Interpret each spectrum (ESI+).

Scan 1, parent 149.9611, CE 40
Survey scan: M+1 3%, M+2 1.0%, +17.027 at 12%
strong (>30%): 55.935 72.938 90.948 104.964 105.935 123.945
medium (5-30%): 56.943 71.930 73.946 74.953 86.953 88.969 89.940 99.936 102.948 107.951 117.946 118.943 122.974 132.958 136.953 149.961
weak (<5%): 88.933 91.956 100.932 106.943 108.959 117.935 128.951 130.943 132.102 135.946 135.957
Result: Reads as inorganic or metal-containing ion. Retention time: 211 s.

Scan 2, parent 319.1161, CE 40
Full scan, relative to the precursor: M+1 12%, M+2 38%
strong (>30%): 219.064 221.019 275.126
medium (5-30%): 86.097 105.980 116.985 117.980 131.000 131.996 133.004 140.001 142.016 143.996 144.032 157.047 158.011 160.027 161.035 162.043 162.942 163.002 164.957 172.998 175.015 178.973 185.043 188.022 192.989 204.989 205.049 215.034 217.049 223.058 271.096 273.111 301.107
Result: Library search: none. No confident formula. Losses from the precursor: CO2 to 275.126. Fragments with one fitting formula: 86.097 C5H12N+. Often a marker: 86.097 (leucine or isoleucine immonium); isomers are possible. Retention time: 212 s.

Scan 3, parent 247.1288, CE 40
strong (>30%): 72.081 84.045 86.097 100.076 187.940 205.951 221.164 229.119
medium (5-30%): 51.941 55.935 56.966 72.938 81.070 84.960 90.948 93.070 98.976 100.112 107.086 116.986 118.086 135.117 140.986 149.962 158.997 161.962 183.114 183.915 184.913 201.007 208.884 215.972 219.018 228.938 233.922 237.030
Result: Tentative composition C10H19N2O5+. This spectrum alone may not be enough to confirm it. The spectrum may be mixed. Retention time: 211 s.

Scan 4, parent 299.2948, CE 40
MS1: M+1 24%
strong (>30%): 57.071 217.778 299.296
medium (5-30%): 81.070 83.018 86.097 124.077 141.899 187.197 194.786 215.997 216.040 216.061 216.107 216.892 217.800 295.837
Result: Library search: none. No confident formula. Fragments with one fitting formula: 86.097 C5H12N+, 81.070 C6H9+, 57.071 C4H9+. Often a marker: 86.097 (leucine or isoleucine immonium); isomers are possible. Retention time: 213 s.

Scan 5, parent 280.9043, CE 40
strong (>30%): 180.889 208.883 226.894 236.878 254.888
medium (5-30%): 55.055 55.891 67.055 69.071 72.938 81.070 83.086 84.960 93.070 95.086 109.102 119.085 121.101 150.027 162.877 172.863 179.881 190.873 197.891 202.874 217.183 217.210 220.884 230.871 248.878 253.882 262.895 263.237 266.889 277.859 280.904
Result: Reads as inorganic or metal-containing ion. The spectrum may be mixed. Retention time: 212 s.

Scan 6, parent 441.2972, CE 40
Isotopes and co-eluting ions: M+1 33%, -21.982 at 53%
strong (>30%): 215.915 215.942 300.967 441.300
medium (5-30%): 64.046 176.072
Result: Tentative composition C26H42NaO4+. This ion alone may not settle the call. Some main peaks are unassigned, so the spectrum may be mixed. Retention time: 213 s.

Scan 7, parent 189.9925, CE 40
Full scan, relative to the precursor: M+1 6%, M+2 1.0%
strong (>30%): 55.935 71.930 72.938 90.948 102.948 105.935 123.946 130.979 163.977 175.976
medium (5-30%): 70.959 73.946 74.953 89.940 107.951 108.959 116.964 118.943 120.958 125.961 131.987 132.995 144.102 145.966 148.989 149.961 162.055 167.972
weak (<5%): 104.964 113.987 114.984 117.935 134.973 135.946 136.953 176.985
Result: Reads as inorganic or metal-containing ion. Retention time: 212 s.

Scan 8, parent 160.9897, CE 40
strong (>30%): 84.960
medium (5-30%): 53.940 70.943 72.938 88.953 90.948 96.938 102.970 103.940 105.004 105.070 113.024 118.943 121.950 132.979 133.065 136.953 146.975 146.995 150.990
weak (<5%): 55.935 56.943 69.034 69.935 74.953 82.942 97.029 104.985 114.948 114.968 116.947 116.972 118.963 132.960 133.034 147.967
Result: Reads as inorganic or metal-containing ion. The spectrum may be mixed. Retention time: 213 s.

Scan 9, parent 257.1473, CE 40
strong (>30%): 140.068 [C5H11NNaO2+]
medium (5-30%): 57.071 [C4H9+] 74.097 [C4H12N+] 218.965 257.149 [C10H22N2NaO4+ (precursor)]
weak (<5%): 55.055 55.935 69.070 71.086 84.960 86.097 97.028 104.107 [C5H14NO+] 112.040 125.071 130.982 141.072 183.913 188.896 200.918 203.939 212.129 219.927
Result: Ion formula C10H22N2NaO4+; adduct and structure open. A better scan would help confirm this. The spectrum may be mixed. Retention time: 213 s.

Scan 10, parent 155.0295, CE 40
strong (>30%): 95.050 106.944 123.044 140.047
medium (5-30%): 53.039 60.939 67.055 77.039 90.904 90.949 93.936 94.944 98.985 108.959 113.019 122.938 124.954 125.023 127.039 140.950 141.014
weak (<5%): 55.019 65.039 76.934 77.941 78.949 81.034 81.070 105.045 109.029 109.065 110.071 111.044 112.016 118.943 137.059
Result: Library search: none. No confident formula. Fragments with one fitting formula: 95.050 C6H7O+, 77.039 C6H5+, 67.055 C5H7+, 53.039 C4H5+. The spectrum may be mixed. Retention time: 211 s.

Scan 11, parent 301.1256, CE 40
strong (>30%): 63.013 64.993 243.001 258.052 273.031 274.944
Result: Tentative composition C10H17N6O5+. This ion alone may not settle the call. The spectrum may be mixed. Retention time: 211 s.

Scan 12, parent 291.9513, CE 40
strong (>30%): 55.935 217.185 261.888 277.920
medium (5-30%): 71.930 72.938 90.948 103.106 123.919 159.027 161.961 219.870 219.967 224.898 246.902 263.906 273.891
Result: Reads as inorganic or metal-containing ion. The spectrum may be mixed. Retention time: 212 s.

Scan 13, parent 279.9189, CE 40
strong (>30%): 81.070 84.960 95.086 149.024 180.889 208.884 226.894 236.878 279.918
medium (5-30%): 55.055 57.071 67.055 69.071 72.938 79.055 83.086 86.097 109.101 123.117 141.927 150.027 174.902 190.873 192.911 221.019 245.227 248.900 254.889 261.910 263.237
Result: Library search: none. No confident formula. Fragments with one fitting formula: 79.055 C6H7+, 69.071 C5H9+, 67.055 C5H7+, 57.071 C4H9+. The spectrum may be mixed. Retention time: 211 s.

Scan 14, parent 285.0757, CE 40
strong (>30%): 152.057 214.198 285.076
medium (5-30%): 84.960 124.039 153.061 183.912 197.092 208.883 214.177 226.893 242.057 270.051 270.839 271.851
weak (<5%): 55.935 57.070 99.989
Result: Ion formula C16H13O5+; adduct and structure open. Some main peaks are unassigned, so the spectrum may be mixed. The spectrum may be mixed. Retention time: 213 s.

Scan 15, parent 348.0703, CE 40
strong (>30%): 136.062 [C5H6N5+]
medium (5-30%): 52.068 80.909 84.961 151.039 175.011 215.211 215.244 300.964 348.069 [C10H15N5O7P+ (precursor)]
Result: Ion C10H15N5O7P+, likely [M+H]+ of C10H14N5O7P; structure open. Retention time: 211 s.
Ranked candidates for C10H14N5O7P [M+H]+: 30% 2'-Adenylic acid, Nc1ncnc2c1ncn2C1OC(CO)C(O)C1OP(=O)(O)O; 4% 3'-AMP, Nc1ncnc2c1ncn2C1OC(CO)C(OP(=O)(O)O)C1O; 66% none of these

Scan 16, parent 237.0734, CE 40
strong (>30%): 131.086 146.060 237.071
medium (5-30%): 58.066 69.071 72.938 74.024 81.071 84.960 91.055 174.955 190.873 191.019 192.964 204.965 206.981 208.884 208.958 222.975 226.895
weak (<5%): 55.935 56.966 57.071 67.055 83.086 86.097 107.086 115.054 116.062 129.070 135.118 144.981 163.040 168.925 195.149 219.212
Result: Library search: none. No confident formula. Fragments with one fitting formula: 91.055 C7H7+, 74.024 C2H4NO2+, 69.071 C5H9+, 58.066 C3H8N+. The spectrum may be mixed. Retention time: 212 s.

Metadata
Organism or sample type: Triticum aestivum
MS platform: Thermo Q Exactive HF-X Orbitrap
Extract: 80% methanol
Material: grain
Method: positive polarity, C18
Strain: Zhoumai 22
Sample: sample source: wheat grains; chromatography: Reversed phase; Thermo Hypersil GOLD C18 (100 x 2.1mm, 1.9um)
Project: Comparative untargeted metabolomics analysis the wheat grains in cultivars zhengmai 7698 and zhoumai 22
